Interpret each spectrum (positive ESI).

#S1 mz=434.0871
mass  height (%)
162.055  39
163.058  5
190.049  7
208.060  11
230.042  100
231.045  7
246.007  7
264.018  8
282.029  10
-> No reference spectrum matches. Ranked ion formulas (unconfirmed): C15H20N3O10S+ (100% of fragment height). Elutes at 141 s.

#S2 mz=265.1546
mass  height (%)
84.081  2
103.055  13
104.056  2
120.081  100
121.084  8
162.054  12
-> Likely Phenylalanylvaline, CC(C)C(NC(=O)C(N)Cc1ccccc1)C(=O)O or a close isomer (C14H20N2O3, [M+H]+). Class: Carboxylic acids and derivatives. (p = 0.76). Elutes at 142 s.
Ranked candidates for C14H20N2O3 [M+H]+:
- Phenylalanylvaline, CC(C)C(NC(=O)C(N)Cc1ccccc1)C(=O)O: 0.76
- none of these: 0.24
Fragment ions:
- 103.055: C8H7+
- 120.081: C8H10N+
- 162.054: C9H8NO2+

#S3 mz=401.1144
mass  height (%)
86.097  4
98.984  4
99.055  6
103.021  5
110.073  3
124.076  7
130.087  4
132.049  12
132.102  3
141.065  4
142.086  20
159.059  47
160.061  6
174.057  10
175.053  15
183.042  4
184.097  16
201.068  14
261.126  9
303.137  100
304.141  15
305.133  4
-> [M+H]+ of C13H25N2O8PS; best candidate, uncertain: S-acetylphosphopantotheine, CC(=O)SCCNC(=O)CCNC(=O)C(O)C(C)(C)COP(=O)(O)O. Class: Carboxylic acids and derivatives. (p = 0.68). Elutes at 142 s.
Ranked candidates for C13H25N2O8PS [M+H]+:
- S-acetylphosphopantotheine, CC(=O)SCCNC(=O)CCNC(=O)C(O)C(C)(C)COP(=O)(O)O: 0.68
- none of these: 0.32
Fragment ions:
- 99.055: C4H7N2O+
- 103.021: C4H7OS+
- 124.076: C7H10NO+
- 132.049: C5H10NOS+
- 142.086: C7H12NO2+
- 159.059: C6H11N2OS+
- 174.057: C7H12NO2S+
- 175.053: C6H11N2O2S+
- 184.097: C9H14NO3+
- 303.137: C13H23N2O4S+ (H3PO4 lost)

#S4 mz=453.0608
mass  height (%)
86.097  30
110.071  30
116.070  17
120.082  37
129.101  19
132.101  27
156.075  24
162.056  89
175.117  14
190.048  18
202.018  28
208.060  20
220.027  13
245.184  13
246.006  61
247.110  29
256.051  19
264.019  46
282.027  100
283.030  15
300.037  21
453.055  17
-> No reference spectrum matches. Formula: undetermined. Fragments with one fitting formula: 116.070 C5H10NO2+, 86.097 C5H12N+. Possible markers: 86.097 (leucine or isoleucine immonium). Elutes at 144 s.

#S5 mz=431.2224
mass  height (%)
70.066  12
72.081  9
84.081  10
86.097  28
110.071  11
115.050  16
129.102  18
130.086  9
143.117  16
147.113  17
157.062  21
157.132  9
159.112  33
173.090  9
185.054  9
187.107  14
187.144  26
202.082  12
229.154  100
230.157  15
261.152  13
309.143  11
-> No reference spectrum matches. Formula: undetermined. Fragments with one fitting formula: 86.097 C5H12N+, 84.081 C5H10N+, 72.081 C4H10N+, 70.066 C4H8N+. Possible markers: 86.097 (leucine or isoleucine immonium). Elutes at 148 s.

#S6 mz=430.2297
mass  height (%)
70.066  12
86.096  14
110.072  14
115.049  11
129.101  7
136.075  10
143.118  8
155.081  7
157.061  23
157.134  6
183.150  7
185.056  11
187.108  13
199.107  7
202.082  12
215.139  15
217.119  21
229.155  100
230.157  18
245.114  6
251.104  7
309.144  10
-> C18H32N5O7+; most likely C18H31N5O7 as [M+H]+. No structure assigned. (p = 0.78). Elutes at 151 s.
Fragment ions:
- 70.066: C4H8N+
- 86.096: C5H12N+
- 110.072: C5H8N3+
- 115.049: C4H7N2O2+
- 129.101: C6H13N2O+
- 136.075: C8H10NO+
- 143.118: C7H15N2O+
- 155.081: C7H11N2O2+
- 157.061: C6H9N2O3+
- 157.134: C8H17N2O+
- 183.150: C10H19N2O+
- 185.056: C7H9N2O4+
- 187.108: C8H15N2O3+
- 199.107: C9H15N2O3+
- 202.082: C7H12N3O4+
- 215.139: C10H19N2O3+
- 217.119: C9H17N2O4+
- 229.155: C11H21N2O3+
- 245.114: C10H17N2O5+
- 309.144: C15H21N2O5+

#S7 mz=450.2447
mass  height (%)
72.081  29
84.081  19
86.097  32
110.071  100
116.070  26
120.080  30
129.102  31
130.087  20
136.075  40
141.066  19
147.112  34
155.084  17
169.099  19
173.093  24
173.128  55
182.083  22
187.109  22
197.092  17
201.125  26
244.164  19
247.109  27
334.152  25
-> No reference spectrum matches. Formula: undetermined. Fragments with one fitting formula: 130.087 C6H12NO2+, 120.080 C8H10N+, 116.070 C5H10NO2+, 86.097 C5H12N+, 84.081 C5H10N+, 72.081 C4H10N+. Possible markers: 120.080 (phenylalanine immonium), 86.097 (leucine or isoleucine immonium), 84.081 (lysine or pipecolate immonium). Elutes at 153 s.

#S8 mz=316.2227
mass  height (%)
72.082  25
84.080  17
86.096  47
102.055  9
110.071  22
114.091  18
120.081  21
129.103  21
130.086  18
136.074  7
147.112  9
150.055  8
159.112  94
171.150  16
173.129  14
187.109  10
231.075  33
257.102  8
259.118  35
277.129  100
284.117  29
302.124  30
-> C15H30N3O4+; most likely C15H29N3O4 as [M+H]+. No structure assigned. A better scan would help confirm this. (p = 0.91). Elutes at 158 s.
Fragment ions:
- 72.082: C4H10N+
- 84.080: C5H10N+
- 86.096: C5H12N+
- 102.055: C4H8NO2+
- 110.071: C5H8N3+
- 114.091: C6H12NO+
- 120.081: C8H10N+
- 129.103: C6H13N2O+
- 130.086: C6H12NO2+
- 136.074: C8H10NO+
- 147.112: C6H15N2O2+
- 150.055: C8H8NO2+
- 159.112: C7H15N2O2+
- 171.150: C9H19N2O+
- 173.129: C8H17N2O2+
- 187.109: C8H15N2O3+

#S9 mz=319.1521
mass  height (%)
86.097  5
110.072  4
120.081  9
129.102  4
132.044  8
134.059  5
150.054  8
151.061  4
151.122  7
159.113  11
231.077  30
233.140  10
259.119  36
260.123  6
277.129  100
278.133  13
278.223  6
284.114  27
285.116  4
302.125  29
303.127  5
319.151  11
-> Best ion formula, uncertain: C14H19N6O3+. A better scan would help confirm this. (p = 0.72). Elutes at 159 s.
Fragment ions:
- 86.097: C5H12N+
- 110.072: C5H8N3+
- 120.081: C8H10N+
- 129.102: C6H13N2O+
- 132.044: C8H6NO+
- 134.059: C8H8NO+
- 150.054: C8H8NO2+
- 151.061: C6H7N4O+
- 151.122: C9H15N2+
- 159.113: C7H15N2O2+
- 231.077: C12H11N2O3+ (C2H8N4 lost)
- 233.140: C12H17N4O+ (C2H2N2O2 lost)
- 259.119: C13H15N4O2+ (CH4N2O lost)
- 277.129: C13H17N4O3+ (CH2N2 lost)
- 284.114: C14H14N5O2+ (H2O + NH3 lost)
- 302.125: C14H16N5O3+ (NH3 lost)
- 319.151: C14H19N6O3+ (precursor)

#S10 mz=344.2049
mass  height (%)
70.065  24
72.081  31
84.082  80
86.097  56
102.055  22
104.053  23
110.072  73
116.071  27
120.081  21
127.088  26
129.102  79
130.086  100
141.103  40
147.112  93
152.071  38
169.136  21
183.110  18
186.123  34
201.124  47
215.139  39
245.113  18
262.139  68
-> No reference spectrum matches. Formula: undetermined. Fragments with one fitting formula: 120.081 C8H10N+, 116.071 C5H10NO2+, 102.055 C4H8NO2+, 86.097 C5H12N+, 84.082 C5H10N+, 72.081 C4H10N+, 70.065 C4H8N+. Possible markers: 120.081 (phenylalanine immonium), 86.097 (leucine or isoleucine immonium), 84.082 (lysine or pipecolate immonium). Elutes at 159 s.

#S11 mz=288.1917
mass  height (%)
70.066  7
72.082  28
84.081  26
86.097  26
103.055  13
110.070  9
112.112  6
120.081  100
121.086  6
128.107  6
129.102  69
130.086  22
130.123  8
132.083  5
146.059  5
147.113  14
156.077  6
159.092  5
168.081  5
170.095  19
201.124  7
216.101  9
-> C13H26N3O4+; most likely C13H25N3O4 as [M+H]+. No structure assigned. (p = 0.86). Elutes at 166 s.
Fragment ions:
- 70.066: C4H8N+
- 72.082: C4H10N+
- 84.081: C5H10N+
- 86.097: C5H12N+
- 103.055: C8H7+
- 110.070: C5H8N3+
- 112.112: C7H14N+
- 120.081: C8H10N+
- 128.107: C7H14NO+
- 129.102: C6H13N2O+
- 130.086: C6H12NO2+
- 130.123: C7H16NO+
- 146.059: C9H8NO+
- 147.113: C6H15N2O2+
- 159.092: C10H11N2+
- 170.095: C12H12N+
- 201.124: C9H17N2O3+ (C4H9NO lost)

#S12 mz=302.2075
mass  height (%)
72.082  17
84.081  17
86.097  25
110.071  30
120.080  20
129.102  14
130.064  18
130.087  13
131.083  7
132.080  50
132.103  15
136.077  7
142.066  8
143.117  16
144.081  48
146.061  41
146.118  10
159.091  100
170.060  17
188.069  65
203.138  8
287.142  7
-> Best ion formula, uncertain: C14H28N3O4+. (p = 0.69). Elutes at 171 s.
Fragment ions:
- 72.082: C4H10N+
- 84.081: C5H10N+
- 86.097: C5H12N+
- 110.071: C5H8N3+
- 120.080: C8H10N+
- 129.102: C6H13N2O+
- 130.064: C9H8N+
- 130.087: C6H12NO2+
- 132.080: C9H10N+
- 132.103: C6H14NO2+
- 136.077: C8H10NO+
- 142.066: C10H8N+
- 143.117: C7H15N2O+
- 144.081: C10H10N+
- 146.061: C9H8NO+
- 146.118: C7H16NO2+
- 159.091: C10H11N2+
- 203.138: C9H19N2O3+ (C5H9NO lost)

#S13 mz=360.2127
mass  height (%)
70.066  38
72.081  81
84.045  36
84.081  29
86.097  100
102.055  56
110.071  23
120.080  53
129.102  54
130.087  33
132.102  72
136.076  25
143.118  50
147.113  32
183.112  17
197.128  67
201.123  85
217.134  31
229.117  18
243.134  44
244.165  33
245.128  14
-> Best ion formula, uncertain: C16H30N3O6+. (p = 0.54). Elutes at 178 s.
Ranked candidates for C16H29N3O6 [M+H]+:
- Ile-Glu-Val, CCC(C)C(N)C(=O)NC(CCC(=O)O)C(=O)NC(C(=O)O)C(C)C: 0.15
- Val-Glu-Ile, CCC(C)C(NC(=O)C(CCC(=O)O)NC(=O)C(N)C(C)C)C(=O)O: 0.07
- Glu-Val-Leu, CC(C)CC(NC(=O)C(NC(=O)C(N)CCC(=O)O)C(C)C)C(=O)O: 0.07
- Val-Glu-Leu, CC(C)CC(NC(=O)C(CCC(=O)O)NC(=O)C(N)C(C)C)C(=O)O: 0.06
- none of these: 0.65
Fragment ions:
- 70.066: C4H8N+
- 72.081: C4H10N+
- 84.045: C4H6NO+
- 84.081: C5H10N+
- 86.097: C5H12N+
- 102.055: C4H8NO2+
- 110.071: C5H8N3+
- 120.080: C8H10N+
- 129.102: C6H13N2O+
- 130.087: C6H12NO2+
- 132.102: C6H14NO2+
- 136.076: C8H10NO+
- 143.118: C7H15N2O+
- 147.113: C6H15N2O2+
- 183.112: C9H15N2O2+
- 197.128: C10H17N2O2+
- 201.123: C9H17N2O3+
- 217.134: C13H17N2O+
- 229.117: C10H17N2O4+
- 243.134: C11H19N2O4+
- 244.165: C11H22N3O3+
- 245.128: C14H17N2O2+

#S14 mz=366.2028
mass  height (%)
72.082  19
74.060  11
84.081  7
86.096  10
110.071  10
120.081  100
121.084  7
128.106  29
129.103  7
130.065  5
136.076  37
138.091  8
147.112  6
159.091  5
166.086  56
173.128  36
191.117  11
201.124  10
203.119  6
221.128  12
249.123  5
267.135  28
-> C18H28N3O5+; most likely C18H27N3O5 as [M+H]+. No structure assigned. (p = 0.94). Elutes at 185 s.
Ranked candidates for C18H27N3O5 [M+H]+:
- Val-Thr-Phe, CC(C)C(N)C(=O)NC(C(=O)NC(Cc1ccccc1)C(=O)O)C(C)O: 0.11
- Thr-Val-Phe, CC(C)C(NC(=O)C(N)C(C)O)C(=O)NC(Cc1ccccc1)C(=O)O: 0.07
- none of these: 0.82
Fragment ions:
- 72.082: C4H10N+
- 74.060: C3H8NO+
- 84.081: C5H10N+
- 86.096: C5H12N+
- 110.071: C5H8N3+
- 120.081: C8H10N+
- 128.106: C7H14NO+
- 129.103: C6H13N2O+
- 130.065: C9H8N+
- 136.076: C8H10NO+
- 138.091: C8H12NO+
- 147.112: C6H15N2O2+
- 159.091: C10H11N2+
- 166.086: C9H12NO2+
- 173.128: C8H17N2O2+
- 191.117: C11H15N2O+
- 201.124: C9H17N2O3+
- 203.119: C12H15N2O+
- 221.128: C12H17N2O2+
- 249.123: C13H17N2O3+
- 267.135: C13H19N2O4+ (C5H9NO lost)

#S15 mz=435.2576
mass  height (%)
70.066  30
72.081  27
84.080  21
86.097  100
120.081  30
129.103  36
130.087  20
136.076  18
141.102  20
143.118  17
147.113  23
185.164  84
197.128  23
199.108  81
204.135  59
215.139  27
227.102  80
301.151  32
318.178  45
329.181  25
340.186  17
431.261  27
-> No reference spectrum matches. Formula: undetermined. Fragments with one fitting formula: 120.081 C8H10N+, 86.097 C5H12N+, 84.080 C5H10N+, 72.081 C4H10N+, 70.066 C4H8N+. Possible markers: 120.081 (phenylalanine immonium), 86.097 (leucine or isoleucine immonium), 84.080 (lysine or pipecolate immonium). Elutes at 186 s.

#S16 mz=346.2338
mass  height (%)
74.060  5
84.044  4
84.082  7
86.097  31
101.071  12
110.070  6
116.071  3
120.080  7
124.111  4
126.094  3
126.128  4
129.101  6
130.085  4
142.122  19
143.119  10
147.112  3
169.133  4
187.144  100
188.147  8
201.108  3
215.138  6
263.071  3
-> [M+H]+ of C16H31N3O5; a weak lead is Thr-Leu-Ile, CCC(C)C(NC(=O)C(CC(C)C)NC(=O)C(N)C(C)O)C(=O)O or something close to it. Class: Polypeptides. (p = 0.51). Elutes at 187 s.
Ranked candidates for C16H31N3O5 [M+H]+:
- Thr-Ile-Leu, CCC(C)C(NC(=O)C(N)C(C)O)C(=O)NC(CC(C)C)C(=O)O: 0.10
- Thr-Ile-Ile, CCC(C)C(NC(=O)C(NC(=O)C(N)C(C)O)C(C)CC)C(=O)O: 0.08
- Thr-Leu-Ile, CCC(C)C(NC(=O)C(CC(C)C)NC(=O)C(N)C(C)O)C(=O)O: 0.05
- Thr-Leu-Leu, CC(C)CC(NC(=O)C(CC(C)C)NC(=O)C(N)C(C)O)C(=O)O: 0.04
- none of these: 0.73
Fragment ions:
- 74.060: C3H8NO+
- 84.082: C5H10N+
- 86.097: C5H12N+
- 101.071: C4H9N2O+
- 110.070: C5H8N3+
- 120.080: C8H10N+
- 129.101: C6H13N2O+
- 142.122: C8H16NO+
- 143.119: C7H15N2O+
- 169.133: C9H17N2O+
- 187.144: C9H19N2O2+
- 215.138: C10H19N2O3+

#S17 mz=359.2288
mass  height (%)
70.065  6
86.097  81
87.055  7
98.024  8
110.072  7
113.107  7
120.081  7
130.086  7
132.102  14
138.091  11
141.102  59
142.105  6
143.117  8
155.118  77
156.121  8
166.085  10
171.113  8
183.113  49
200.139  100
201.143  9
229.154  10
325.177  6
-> C16H31N4O5+; most likely C16H30N4O5 as [M+H]+. No structure assigned. (p = 0.98). Elutes at 188 s.
Ranked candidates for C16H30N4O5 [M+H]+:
- Asn-Leu-Leu, CC(C)CC(NC(=O)C(CC(C)C)NC(=O)C(N)CC(N)=O)C(=O)O: 0.30
- none of these: 0.70
Fragment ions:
- 70.065: C4H8N+
- 86.097: C5H12N+
- 87.055: C3H7N2O+
- 98.024: C4H4NO2+
- 113.107: C6H13N2+
- 120.081: C8H10N+
- 130.086: C6H12NO2+
- 132.102: C6H14NO2+
- 138.091: C8H12NO+
- 141.102: C7H13N2O+
- 143.117: C7H15N2O+
- 155.118: C8H15N2O+
- 166.085: C9H12NO2+
- 171.113: C8H15N2O2+
- 183.113: C9H15N2O2+
- 200.139: C9H18N3O2+
- 229.154: C11H21N2O3+

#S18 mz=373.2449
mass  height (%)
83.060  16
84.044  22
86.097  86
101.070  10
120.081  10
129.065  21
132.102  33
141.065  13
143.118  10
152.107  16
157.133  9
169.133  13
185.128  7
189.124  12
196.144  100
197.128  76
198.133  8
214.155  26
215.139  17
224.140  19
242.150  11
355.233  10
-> C17H33N4O5+; most likely C17H32N4O5 as [M+H]+. No structure assigned. A better scan would help confirm this. (p = 0.92). Elutes at 192 s.
Fragment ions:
- 83.060: C4H7N2+
- 84.044: C4H6NO+
- 86.097: C5H12N+
- 101.070: C4H9N2O+
- 120.081: C8H10N+
- 129.065: C5H9N2O2+
- 132.102: C6H14NO2+
- 141.065: C6H9N2O2+
- 143.118: C7H15N2O+
- 152.107: C9H14NO+
- 157.133: C8H17N2O+
- 169.133: C9H17N2O+
- 185.128: C9H17N2O2+
- 189.124: C8H17N2O3+
- 196.144: C10H18N3O+
- 197.128: C10H17N2O2+
- 214.155: C10H20N3O2+
- 215.139: C10H19N2O3+
- 224.140: C11H18N3O2+
- 242.150: C11H20N3O3+
- 355.233: C17H31N4O4+ (H2O lost)

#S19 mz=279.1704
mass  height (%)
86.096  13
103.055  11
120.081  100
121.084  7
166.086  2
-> [M+H]+ of C15H22N2O3; a weak lead is H-Phe-Leu-OH, CC(C)CC(NC(=O)C(N)Cc1ccccc1)C(=O)O or something close to it. Class: Carboxylic acids and derivatives. (p = 0.55). Elutes at 193 s.
Fragment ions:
- 86.096: C5H12N+
- 103.055: C8H7+
- 120.081: C8H10N+

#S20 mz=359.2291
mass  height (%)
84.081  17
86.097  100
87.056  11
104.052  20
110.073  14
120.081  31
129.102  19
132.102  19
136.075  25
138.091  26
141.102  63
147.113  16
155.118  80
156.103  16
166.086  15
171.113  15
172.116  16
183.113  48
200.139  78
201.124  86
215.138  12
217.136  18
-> [M+H]+ of C16H30N4O5; a weak lead is Asn-Ile-Leu, CCC(C)C(NC(=O)C(N)CC(N)=O)C(=O)NC(CC(C)C)C(=O)O or something close to it. Class: Polypeptides. (p = 0.52). Elutes at 195 s.
Fragment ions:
- 84.081: C5H10N+
- 86.097: C5H12N+
- 87.056: C3H7N2O+
- 120.081: C8H10N+
- 129.102: C6H13N2O+
- 132.102: C6H14NO2+
- 136.075: C8H10NO+
- 138.091: C8H12NO+
- 141.102: C7H13N2O+
- 147.113: C6H15N2O2+
- 155.118: C8H15N2O+
- 156.103: C8H14NO2+
- 166.086: C9H12NO2+
- 171.113: C8H15N2O2+
- 183.113: C9H15N2O2+
- 200.139: C9H18N3O2+
- 201.124: C9H17N2O3+
- 215.138: C10H19N2O3+

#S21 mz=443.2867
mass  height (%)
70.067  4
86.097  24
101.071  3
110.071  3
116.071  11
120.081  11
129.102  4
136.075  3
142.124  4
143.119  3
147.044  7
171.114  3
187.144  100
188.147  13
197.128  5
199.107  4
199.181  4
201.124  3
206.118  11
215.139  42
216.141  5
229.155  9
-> Best ion formula, uncertain: C21H39N4O6+. (p = 0.69). Elutes at 203 s.
Fragment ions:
- 86.097: C5H12N+
- 116.071: C5H10NO2+
- 120.081: C8H10N+
- 129.102: C6H13N2O+
- 147.044: C9H7O2+
- 187.144: C9H19N2O2+
- 197.128: C10H17N2O2+
- 199.107: C9H15N2O3+
- 206.118: C12H16NO2+
- 215.139: C10H19N2O3+
- 229.155: C11H21N2O3+

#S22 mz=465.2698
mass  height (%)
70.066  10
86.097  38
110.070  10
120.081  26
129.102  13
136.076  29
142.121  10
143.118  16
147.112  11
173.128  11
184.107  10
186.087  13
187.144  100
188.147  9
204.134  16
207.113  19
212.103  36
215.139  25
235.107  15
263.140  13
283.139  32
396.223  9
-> C23H37N4O6+; most likely C23H36N4O6 as [M+H]+. No structure assigned. Class: Polypeptides. A better scan would help confirm this. (p = 0.90). Elutes at 203 s.
Ranked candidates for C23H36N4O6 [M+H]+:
- CCC(C)C(NC(=O)C(N)CO)C(=O)NC(C(=O)NC(Cc1ccccc1)C(=O)O)C(C)C (in silico): 0.07
- CC(C)CC(NC(=O)C(N)CO)C(=O)NC(C(=O)NC(Cc1ccccc1)C(=O)O)C(C)C (in silico): 0.03
- none of these: 0.90
Fragment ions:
- 70.066: C4H8N+
- 86.097: C5H12N+
- 110.070: C5H8N3+
- 120.081: C8H10N+
- 129.102: C6H13N2O+
- 136.076: C8H10NO+
- 143.118: C7H15N2O+
- 147.112: C6H15N2O2+
- 173.128: C8H17N2O2+
- 184.107: C8H14N3O2+
- 186.087: C7H12N3O3+
- 187.144: C9H19N2O2+
- 204.134: C8H18N3O3+
- 207.113: C11H15N2O2+
- 212.103: C9H14N3O3+
- 215.139: C10H19N2O3+
- 235.107: C12H15N2O3+
- 263.140: C14H19N2O3+
- 283.139: C12H19N4O4+

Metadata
Sample origin: Mus musculus
MS platform: maXis
Preparation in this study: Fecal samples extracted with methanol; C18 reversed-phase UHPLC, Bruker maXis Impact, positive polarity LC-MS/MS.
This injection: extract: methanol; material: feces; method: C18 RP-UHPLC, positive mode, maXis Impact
Project: SEED Mouse Fecal
